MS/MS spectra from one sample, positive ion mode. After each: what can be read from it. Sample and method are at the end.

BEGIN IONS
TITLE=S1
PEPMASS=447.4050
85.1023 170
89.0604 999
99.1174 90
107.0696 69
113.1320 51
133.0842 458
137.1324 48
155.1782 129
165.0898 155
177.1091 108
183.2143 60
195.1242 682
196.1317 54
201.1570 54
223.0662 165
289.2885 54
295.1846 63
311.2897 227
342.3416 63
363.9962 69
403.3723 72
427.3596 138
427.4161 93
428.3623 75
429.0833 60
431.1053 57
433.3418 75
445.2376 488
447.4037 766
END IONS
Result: Composition C26H55O5+; not identified further. This scan alone may not settle the call. Elutes at 511 s.

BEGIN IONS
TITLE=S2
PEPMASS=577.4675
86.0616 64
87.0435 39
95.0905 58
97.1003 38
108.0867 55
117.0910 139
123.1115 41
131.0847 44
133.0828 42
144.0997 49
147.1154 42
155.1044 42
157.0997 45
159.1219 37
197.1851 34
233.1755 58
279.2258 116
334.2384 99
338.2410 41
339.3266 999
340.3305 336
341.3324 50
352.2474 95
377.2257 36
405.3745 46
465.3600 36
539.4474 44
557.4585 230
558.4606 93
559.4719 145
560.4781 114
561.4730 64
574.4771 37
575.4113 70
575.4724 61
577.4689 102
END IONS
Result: Fragments: 339.3266 C22H43O2+, 233.1755 C12H25O4+, 131.0847 C10H11+, 117.0910 C6H13O2+. Best ion formula, uncertain: C32H65O8+. Confidence 0.59. Elutes at 519 s.
Ranked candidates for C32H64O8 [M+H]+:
CCCCCCCCCCCCCCCCCC(=O)OCCCCOCCOCCOCCOCCOCCO: 0.11
not listed: 0.89

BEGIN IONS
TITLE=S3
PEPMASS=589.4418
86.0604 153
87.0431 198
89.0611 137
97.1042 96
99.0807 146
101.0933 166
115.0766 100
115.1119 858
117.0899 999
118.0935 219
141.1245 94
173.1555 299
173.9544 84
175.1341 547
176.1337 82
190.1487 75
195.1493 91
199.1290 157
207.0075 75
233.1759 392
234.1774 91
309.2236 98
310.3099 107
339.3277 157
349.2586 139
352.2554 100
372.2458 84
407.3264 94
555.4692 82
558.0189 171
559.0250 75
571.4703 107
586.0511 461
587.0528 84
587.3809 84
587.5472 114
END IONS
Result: Best ion formula, uncertain: C36H61O6+. This scan alone may not settle the call. Elutes at 516 s.

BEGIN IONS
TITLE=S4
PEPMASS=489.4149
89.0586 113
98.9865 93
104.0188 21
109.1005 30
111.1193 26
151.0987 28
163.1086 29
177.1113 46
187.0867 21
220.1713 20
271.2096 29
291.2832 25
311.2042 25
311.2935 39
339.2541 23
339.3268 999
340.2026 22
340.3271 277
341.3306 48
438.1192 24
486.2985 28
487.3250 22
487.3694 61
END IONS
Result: Best ion formula, uncertain: C28H57O6+. This scan alone may not settle the call. Confidence 0.78. Elutes at 520 s.

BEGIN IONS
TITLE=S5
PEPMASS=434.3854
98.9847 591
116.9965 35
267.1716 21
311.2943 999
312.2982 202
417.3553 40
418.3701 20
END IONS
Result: Composition C24H52NO5+; not identified further. Much of the strong signal is not assigned to this ion. Elutes at 490 s.

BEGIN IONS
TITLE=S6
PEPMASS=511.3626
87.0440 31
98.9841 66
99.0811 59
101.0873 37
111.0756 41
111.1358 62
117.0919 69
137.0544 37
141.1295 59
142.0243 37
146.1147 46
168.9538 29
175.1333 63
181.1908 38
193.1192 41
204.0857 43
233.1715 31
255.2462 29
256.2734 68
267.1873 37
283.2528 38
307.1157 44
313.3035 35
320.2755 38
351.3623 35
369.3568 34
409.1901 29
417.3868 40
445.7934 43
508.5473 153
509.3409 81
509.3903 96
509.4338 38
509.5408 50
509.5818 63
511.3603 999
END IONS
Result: Fragments with one fitting formula: 117.0919 C6H13O2+, 99.0811 C6H11O+, 87.0440 C4H7O2+. No formula scored well. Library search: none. Elutes at 513 s.

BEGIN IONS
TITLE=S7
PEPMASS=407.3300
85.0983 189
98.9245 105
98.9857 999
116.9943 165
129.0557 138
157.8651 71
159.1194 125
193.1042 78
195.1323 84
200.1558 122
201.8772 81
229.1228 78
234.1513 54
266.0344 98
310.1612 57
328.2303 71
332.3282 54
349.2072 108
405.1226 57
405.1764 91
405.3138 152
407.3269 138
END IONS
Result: Best ion formula, uncertain: C22H48O4P+. This scan alone may not settle the call. Much of the strong signal is not assigned to this ion. Elutes at 504 s.

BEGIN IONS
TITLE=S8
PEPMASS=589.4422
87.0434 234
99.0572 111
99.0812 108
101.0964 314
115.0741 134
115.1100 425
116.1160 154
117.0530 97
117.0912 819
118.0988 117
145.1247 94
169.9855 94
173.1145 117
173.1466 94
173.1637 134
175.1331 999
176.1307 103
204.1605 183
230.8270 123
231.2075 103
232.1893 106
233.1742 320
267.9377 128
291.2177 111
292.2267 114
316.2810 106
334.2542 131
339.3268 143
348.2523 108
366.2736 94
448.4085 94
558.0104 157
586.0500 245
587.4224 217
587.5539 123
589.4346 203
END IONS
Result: Best ion formula, uncertain: C36H61O6+. This scan alone may not settle the call. Confidence 0.77. Elutes at 515 s.

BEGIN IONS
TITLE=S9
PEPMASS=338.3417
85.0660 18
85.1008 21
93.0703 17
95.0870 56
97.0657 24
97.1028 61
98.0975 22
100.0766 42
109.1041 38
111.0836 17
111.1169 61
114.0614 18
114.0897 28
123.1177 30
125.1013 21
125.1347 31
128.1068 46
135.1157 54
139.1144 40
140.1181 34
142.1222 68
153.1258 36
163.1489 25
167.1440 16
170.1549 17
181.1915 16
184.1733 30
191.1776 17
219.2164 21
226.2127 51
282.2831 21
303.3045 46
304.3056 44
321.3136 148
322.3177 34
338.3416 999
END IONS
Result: Mass differences fit H2O + NH3 to 303.3045. Likely the lipid FA 22:1 amide (C22H43NO, [M+H]+). Elutes at 500 s.

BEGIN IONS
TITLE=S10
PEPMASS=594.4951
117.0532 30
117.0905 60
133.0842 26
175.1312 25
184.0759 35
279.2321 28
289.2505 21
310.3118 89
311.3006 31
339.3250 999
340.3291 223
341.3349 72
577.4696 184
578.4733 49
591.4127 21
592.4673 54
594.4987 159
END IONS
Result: Mass differences fit NH3 to 577.4696. C32H68NO8+; most likely C32H64O8 as [M+NH4]+. No structure assigned. Much of the strong signal is not assigned to this ion. Elutes at 517 s.

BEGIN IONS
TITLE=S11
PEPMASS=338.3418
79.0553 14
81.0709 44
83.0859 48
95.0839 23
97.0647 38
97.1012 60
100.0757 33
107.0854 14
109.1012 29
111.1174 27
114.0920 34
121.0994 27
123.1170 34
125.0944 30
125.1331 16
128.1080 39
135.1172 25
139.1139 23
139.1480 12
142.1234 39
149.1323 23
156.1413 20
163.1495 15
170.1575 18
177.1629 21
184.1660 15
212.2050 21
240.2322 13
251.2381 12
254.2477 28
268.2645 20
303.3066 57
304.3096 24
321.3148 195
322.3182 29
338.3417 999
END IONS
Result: Mass differences fit NH3 to 321.3148. Fragments: 321.3148 C22H41O+, 303.3066 C22H39+, 128.1080 C7H14NO+, 97.1012 C7H13+, 83.0859 C6H11+, 81.0709 C6H9+. A weak lead: FA 22:1 amide, C22H43NO, [M+H]+. Confidence 0.50. Elutes at 501 s.

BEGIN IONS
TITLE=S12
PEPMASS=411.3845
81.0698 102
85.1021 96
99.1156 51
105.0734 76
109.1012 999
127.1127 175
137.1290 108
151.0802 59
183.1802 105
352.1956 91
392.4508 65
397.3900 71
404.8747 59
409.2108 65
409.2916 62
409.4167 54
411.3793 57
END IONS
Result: Peaks explained: 127.1127 C8H15O+, 109.1012 C8H13+, 85.1021 C6H13+, 81.0698 C6H9+. Best ion formula, uncertain: C26H51O3+. Confidence 0.79. Elutes at 499 s.
Ranked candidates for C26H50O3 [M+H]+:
4-(oxolan-2-yl)butan-2-yl octadecanoate, CCCCCCCCCCCCCCCCCC(=O)OC(C)CCC1CCCO1: 0.16
6-(oxiran-2-yl)hexyl octadecanoate, CCCCCCCCCCCCCCCCCC(=O)OCCCCCCC1CO1: 0.04
not listed: 0.80

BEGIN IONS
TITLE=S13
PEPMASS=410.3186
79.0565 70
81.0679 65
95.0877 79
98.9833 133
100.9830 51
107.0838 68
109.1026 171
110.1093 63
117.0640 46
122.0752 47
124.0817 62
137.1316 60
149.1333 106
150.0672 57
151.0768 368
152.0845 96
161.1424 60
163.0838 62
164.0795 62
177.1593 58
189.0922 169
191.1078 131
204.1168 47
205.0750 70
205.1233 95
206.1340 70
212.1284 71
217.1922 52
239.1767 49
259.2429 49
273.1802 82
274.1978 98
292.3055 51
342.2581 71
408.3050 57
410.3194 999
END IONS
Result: Mass differences fit C5H8 to 342.2581. Fragments with one fitting formula: 149.1333 C11H17+. No formula scored well. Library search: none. Elutes at 508 s.

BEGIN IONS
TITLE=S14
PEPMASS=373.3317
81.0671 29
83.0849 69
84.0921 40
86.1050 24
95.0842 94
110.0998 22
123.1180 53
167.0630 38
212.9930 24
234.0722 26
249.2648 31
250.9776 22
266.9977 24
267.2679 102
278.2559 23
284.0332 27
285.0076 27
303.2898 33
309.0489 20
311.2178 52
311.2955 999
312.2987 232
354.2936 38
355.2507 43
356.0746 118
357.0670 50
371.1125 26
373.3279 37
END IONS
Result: C22H45O4+; most likely C22H44O4 as [M+H]+. No structure assigned. This scan alone may not settle the call. Confidence 0.73. Elutes at 490 s.
Ranked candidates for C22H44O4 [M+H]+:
2-(2-hydroxyethoxy)ethyl octadecanoate, CCCCCCCCCCCCCCCCCC(=O)OCCOCCO: 0.35
2-(2-hydroxyethoxy)ethyl 16-methylheptadecanoate, CC(C)CCCCCCCCCCCCCCC(=O)OCCOCCO: 0.15
2-(2-hydroxyethoxy)ethyl 2-octyldecanoate, CCCCCCCCC(CCCCCCCC)C(=O)OCCOCCO: 0.06
not listed: 0.44

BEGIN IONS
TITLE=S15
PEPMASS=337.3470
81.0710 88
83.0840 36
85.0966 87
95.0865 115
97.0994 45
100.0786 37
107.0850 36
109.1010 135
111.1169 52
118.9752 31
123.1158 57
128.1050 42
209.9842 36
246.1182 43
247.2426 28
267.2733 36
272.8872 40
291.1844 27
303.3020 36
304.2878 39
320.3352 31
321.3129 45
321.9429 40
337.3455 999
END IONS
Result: Best ion formula, uncertain: C23H45O+. This scan alone may not settle the call. Elutes at 517 s.

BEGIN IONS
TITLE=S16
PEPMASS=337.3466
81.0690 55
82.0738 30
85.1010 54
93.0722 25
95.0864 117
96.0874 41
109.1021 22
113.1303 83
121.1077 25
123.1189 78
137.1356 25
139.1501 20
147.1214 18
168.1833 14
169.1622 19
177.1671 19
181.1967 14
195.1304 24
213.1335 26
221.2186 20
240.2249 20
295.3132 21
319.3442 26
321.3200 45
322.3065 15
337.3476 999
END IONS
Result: Best ion formula, uncertain: C23H45O+. This scan alone may not settle the call. Elutes at 518 s.

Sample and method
Sample origin: Homo sapiens
Instrument: maXis impact HD
Study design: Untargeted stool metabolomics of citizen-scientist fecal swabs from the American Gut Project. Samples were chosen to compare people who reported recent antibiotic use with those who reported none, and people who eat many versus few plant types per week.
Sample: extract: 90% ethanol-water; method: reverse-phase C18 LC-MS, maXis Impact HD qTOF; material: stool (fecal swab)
Dataset: American Gut Phase 1 - Metabolomics
